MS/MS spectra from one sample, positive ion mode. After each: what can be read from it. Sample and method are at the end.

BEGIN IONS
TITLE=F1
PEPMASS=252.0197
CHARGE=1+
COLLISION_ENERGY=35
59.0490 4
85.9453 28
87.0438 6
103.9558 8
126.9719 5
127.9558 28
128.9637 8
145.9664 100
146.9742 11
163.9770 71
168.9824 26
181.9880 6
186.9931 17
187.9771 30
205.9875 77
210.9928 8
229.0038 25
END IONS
Reads as inorganic or metal-containing ion. RT 871 s.

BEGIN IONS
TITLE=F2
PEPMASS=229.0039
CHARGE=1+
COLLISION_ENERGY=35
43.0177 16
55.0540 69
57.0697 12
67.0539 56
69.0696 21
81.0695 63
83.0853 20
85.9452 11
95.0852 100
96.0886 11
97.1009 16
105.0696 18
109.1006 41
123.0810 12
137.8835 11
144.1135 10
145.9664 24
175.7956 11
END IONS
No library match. No confident formula. RT 870 s.

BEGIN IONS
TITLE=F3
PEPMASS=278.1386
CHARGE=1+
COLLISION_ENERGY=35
55.0791 7
70.0648 18 C4H8N+
84.0804 8 C5H10N+
86.0598 10 C4H8NO+
88.0753 83 C4H10NO+
102.0547 10 C4H8NO2+
105.0695 7 C8H9+
109.0646 6 C7H9O+
114.0910 8 C6H12NO+
117.0694 36 C9H9+
121.0644 8 C8H9O+
128.1065 28 C7H14NO+
135.0439 9 C8H7O2+
137.0415 11
146.0723 15 C10H10O+•
149.0957 30 C10H13O+
165.0727 100
256.9202 8
END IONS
Ion C15H20NO4+, likely [M+H]+ of C15H19NO4; structure open. A better scan would help confirm this. RT 871 s.

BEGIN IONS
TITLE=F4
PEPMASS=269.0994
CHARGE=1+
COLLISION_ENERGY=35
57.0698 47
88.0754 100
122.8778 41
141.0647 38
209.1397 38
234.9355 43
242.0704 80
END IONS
Composition C17H17OS+; not identified further. A better scan would help confirm this. Some main peaks are unassigned, so the spectrum may be mixed. RT 870 s.

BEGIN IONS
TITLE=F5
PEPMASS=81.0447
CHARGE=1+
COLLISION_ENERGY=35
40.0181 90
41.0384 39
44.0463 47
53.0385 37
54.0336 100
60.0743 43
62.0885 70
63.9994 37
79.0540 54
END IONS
Composition C4H5N2+; not identified further. RT 868 s.

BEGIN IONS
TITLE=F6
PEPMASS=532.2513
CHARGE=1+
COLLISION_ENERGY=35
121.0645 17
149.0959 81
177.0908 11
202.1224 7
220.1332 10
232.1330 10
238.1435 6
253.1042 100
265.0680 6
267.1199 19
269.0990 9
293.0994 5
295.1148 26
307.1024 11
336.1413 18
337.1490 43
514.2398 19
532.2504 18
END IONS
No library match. Ranked ion formulas (unconfirmed): C26H39NNaO9+ (score 0.53, explains 96%). The first would be C26H39NO9 as [M+Na]+. If C26H39NNaO9+: fragment formulas: 514.2398 C26H37NNaO8+, 337.1490 C14H25O9+, 336.1413 C15H23NNaO6+, 295.1148 C13H20NaO6+, 293.0994 C13H18NaO6+, 269.0990 C11H18NaO6+, 267.1199 C12H20NaO5+, 265.0680 C11H14NaO6+, 253.1042 C11H18NaO5+, 238.1435 C13H20NO3+, 232.1330 C14H18NO2+, 220.1332 C13H18NO2+, 202.1224 C13H16NO+, 177.0908 C11H13O2+, 149.0959 C10H13O+, 121.0645 C8H9O+. Mass differences fit H2O to 514.2398. RT 870 s.

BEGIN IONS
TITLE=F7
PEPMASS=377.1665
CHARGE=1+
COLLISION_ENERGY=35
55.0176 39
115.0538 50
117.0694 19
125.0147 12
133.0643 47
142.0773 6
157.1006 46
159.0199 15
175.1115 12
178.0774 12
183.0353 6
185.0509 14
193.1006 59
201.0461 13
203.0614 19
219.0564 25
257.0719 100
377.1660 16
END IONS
Best ion formula, uncertain: C24H26O2P+. RT 869 s.

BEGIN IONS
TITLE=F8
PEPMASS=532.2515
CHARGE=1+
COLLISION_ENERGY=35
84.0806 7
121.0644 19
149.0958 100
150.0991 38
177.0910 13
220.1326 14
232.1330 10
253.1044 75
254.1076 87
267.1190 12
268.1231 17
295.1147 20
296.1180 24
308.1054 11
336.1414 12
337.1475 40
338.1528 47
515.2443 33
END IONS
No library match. No confident formula. Low-mass fragments fit 149.0958 C10H13O+, 121.0644 C8H9O+, 84.0806 C5H10N+. RT 871 s.

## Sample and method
Organism or sample type: Homo sapiens
Mass spectrometer: Thermo Orbitrap Fusion Lumos Tribrid
Clinical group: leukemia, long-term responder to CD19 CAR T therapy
Treatment: CD19 CAR T cell therapy
Time: day 28 after CAR T infusion
Method: HILIC positive
Material: bone marrow serum
Sample metadata: sample source: Bone marrow serum
Title: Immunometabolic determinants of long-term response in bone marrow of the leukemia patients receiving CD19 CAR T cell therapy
